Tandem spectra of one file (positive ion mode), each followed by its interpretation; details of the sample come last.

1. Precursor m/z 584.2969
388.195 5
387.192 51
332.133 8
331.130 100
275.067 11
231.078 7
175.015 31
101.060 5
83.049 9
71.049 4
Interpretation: Candidate ion formulas, none certain: C29H47NO9P+, score 0.84. Assuming C29H47NO9P+: fragments: 387.192 C19H32O6P+, 331.130 C15H24O6P+, 275.067 C11H16O6P+, 231.078 C10H16O4P+, 175.015 C6H8O4P+, 101.060 C5H9O2+, 83.049 C5H7O+, 71.049 C4H7O+. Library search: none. Retention time: 5.7 min.

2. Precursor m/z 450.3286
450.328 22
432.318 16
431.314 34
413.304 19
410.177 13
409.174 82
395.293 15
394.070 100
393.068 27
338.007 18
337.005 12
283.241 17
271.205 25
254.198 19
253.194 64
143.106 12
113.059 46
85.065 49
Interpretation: By mass alone: 143.106 C8H15O2+, 113.059 C6H9O2+, 85.065 C5H9O+. No confident formula. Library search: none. Retention time: 5.7 min.

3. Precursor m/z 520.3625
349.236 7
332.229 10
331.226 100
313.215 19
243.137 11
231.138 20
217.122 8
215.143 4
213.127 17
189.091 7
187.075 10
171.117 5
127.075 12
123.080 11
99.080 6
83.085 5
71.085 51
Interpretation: Tentative composition C30H50NO6+. This ion alone may not settle the call. Retention time: 5.7 min.
Annotated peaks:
  71.085: C5H11+
  83.085: C6H11+
  99.080: C6H11O+
  123.080: C8H11O+
  127.075: C7H11O2+
  171.117: C13H15+
  187.075: C12H11O2+
  189.091: C12H13O2+
  213.127: C15H17O+
  215.143: C15H19O+
  217.122: C14H17O2+
  231.138: C15H19O2+
  243.137: C16H19O2+
  313.215: C21H29O2+
  331.226: C21H31O3+ loss of C9H19NO3
  349.236: C21H33O4+ loss of C9H17NO2

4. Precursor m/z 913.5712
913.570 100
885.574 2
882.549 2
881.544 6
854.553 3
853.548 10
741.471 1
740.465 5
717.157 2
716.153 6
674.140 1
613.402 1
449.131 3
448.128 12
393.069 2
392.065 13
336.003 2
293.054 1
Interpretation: Losses from the precursor: CH4O to 881.544, C2H4O2 to 853.548. No confident formula. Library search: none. Retention time: 6.0 min.

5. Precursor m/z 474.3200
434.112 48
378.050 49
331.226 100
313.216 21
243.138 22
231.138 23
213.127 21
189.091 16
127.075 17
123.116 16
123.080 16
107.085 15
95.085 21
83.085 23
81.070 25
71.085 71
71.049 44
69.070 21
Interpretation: Tentative composition C28H44NO5+. Retention time: 6.3 min.
Annotated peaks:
  69.070: C5H9+
  71.049: C4H7O+
  71.085: C5H11+
  81.070: C6H9+
  83.085: C6H11+
  95.085: C7H11+
  107.085: C8H11+
  123.080: C8H11O+
  123.116: C9H15+
  127.075: C7H11O2+
  189.091: C12H13O2+
  213.127: C15H17O+
  231.138: C15H19O2+
  243.138: C16H19O2+
  313.216: C21H29O2+ loss of C7H15NO3
  331.226: C21H31O3+ loss of C7H13NO2

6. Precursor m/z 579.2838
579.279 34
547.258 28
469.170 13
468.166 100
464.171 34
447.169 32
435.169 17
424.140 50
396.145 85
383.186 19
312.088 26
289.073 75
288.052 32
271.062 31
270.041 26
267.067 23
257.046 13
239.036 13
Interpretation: Losses from the precursor: CH4O to 547.258. Candidate ion formulas, none certain: C36H39N2O5+, score 0.23. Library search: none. Retention time: 6.5 min.

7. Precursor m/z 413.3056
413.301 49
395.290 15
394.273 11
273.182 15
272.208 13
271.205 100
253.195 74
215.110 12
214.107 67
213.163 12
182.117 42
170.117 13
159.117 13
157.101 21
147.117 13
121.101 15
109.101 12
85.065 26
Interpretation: Likely formula C27H40O3 ([M+H]+, ion C27H41O3+). Retention time: 6.7 min.
Annotated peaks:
  85.065: C5H9O+
  109.101: C8H13+
  147.117: C11H15+
  157.101: C12H13+
  159.117: C12H15+
  213.163: C16H21+
  253.195: C19H25+ loss of C8H16O3
  271.205: C19H27O+ loss of C8H14O2
  413.301: precursor

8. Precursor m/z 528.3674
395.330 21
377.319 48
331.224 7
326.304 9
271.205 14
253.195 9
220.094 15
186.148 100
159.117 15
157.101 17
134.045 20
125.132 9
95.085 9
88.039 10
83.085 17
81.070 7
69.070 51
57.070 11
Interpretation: Tentative composition C32H50NO5+. This ion alone may not settle the call. Retention time: 6.8 min.
Annotated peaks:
  57.070: C4H9+
  69.070: C5H9+
  81.070: C6H9+
  83.085: C6H11+
  88.039: C3H6NO2+
  95.085: C7H11+
  125.132: C9H17+
  134.045: C4H8NO4+
  157.101: C12H13+
  159.117: C12H15+
  186.148: C10H20NO2+
  253.195: C19H25+
  271.205: C19H27O+
  326.304: C20H40NO2+
  377.319: C28H41+ loss of C4H9NO5
  395.330: C28H43O+ loss of C4H7NO4

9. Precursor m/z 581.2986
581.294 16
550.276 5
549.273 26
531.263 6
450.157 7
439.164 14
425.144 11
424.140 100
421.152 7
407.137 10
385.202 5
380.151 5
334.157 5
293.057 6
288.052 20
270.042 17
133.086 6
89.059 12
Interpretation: Losses from the precursor: CH4O to 549.273. By mass alone: 133.086 C6H13O3+, 89.059 C4H9O2+. No confident formula. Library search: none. Retention time: 6.9 min.

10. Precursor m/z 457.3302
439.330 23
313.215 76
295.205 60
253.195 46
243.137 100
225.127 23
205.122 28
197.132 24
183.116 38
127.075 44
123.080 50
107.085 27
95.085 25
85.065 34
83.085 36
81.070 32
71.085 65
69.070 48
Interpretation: Tentative composition C29H45O4+. Retention time: 7.0 min.
Annotated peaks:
  69.070: C5H9+
  71.085: C5H11+
  81.070: C6H9+
  83.085: C6H11+
  85.065: C5H9O+
  95.085: C7H11+
  107.085: C8H11+
  123.080: C8H11O+
  127.075: C7H11O2+
  183.116: C14H15+
  197.132: C15H17+
  205.122: C13H17O2+
  225.127: C16H17O+
  243.137: C16H19O2+
  253.195: C19H25+
  295.205: C21H27O+ loss of C8H18O3
  313.215: C21H29O2+ loss of C8H16O2

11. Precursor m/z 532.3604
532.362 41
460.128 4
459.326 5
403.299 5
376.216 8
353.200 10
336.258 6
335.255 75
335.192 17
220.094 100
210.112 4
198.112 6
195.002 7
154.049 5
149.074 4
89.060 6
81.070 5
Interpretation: By mass alone: 154.049 C7H8NO3+, 89.060 C4H9O2+. No confident formula. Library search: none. Retention time: 7.1 min.

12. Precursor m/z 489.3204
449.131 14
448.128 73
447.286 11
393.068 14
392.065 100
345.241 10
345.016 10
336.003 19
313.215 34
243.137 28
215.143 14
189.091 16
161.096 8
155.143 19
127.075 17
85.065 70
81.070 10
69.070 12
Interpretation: Composition C29H45O6+; not identified further. This scan alone may not settle the call. Much of the strong signal is not assigned to this ion. Retention time: 7.3 min.

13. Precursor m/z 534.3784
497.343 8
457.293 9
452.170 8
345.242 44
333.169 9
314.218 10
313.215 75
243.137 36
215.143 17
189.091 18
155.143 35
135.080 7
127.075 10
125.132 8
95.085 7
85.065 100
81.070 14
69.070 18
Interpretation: Tentative composition C31H52NO6+. Retention time: 7.3 min.
Annotated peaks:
  69.070: C5H9+
  81.070: C6H9+
  85.065: C5H9O+
  95.085: C7H11+
  125.132: C9H17+
  127.075: C7H11O2+
  135.080: C9H11O+
  155.143: C10H19O+
  189.091: C12H13O2+
  215.143: C15H19O+
  243.137: C16H19O2+
  313.215: C21H29O2+
  333.169: C19H25O5+
  345.242: C22H33O3+ loss of C9H19NO3
  457.293: C28H41O5+ loss of C3H11NO
Candidates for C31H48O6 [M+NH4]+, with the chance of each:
  CC(=O)C1(OC2CCCCO2)CCC2C3CCC4CC(=O)CCC4(C)C3C(OC3CCCCO3)CC21C: 10%
  CC(=O)C1CCC2C3C(OC4CCCCO4)CC4CC(=O)CCC4(C)C3C(OC3CCCCO3)CC12C: 5%
  other: 85%

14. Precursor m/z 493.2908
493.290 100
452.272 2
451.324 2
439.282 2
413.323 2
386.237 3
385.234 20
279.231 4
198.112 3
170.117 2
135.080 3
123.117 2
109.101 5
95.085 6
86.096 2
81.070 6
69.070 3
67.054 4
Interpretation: By mass alone: 170.117 C9H16NO2+, 135.080 C9H11O+, 123.117 C9H15+, 109.101 C8H13+, 95.085 C7H11+, 86.096 C5H12N+, 81.070 C6H9+, 69.070 C5H9+, 67.054 C5H7+. No confident formula. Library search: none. Retention time: 7.4 min.

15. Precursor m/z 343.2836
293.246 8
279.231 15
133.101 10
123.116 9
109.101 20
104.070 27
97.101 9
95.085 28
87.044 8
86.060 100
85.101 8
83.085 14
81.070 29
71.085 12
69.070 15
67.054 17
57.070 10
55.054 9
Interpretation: Likely formula C20H38O4 ([M+H]+, ion C20H39O4+). Retention time: 7.6 min.
Annotated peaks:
  55.054: C4H7+
  57.070: C4H9+
  67.054: C5H7+
  69.070: C5H9+
  71.085: C5H11+
  81.070: C6H9+
  83.085: C6H11+
  85.101: C6H13+
  87.044: C4H7O2+
  95.085: C7H11+
  97.101: C7H13+
  109.101: C8H13+
  123.116: C9H15+
  133.101: C10H13+
  279.231: C18H31O2+ loss of C2H8O2
  293.246: C19H33O2+ loss of CH6O2

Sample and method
Sample origin: Alternaria
Instrument: Q Exactive
Preparation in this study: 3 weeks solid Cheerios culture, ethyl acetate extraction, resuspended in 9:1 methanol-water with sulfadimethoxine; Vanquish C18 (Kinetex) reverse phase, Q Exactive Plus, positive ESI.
Time: 3 weeks
Material: fungal culture extract
Method: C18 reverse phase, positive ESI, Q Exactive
Extract: ethyl acetate
Dataset: Chemical and Genetic Fungal Diversity
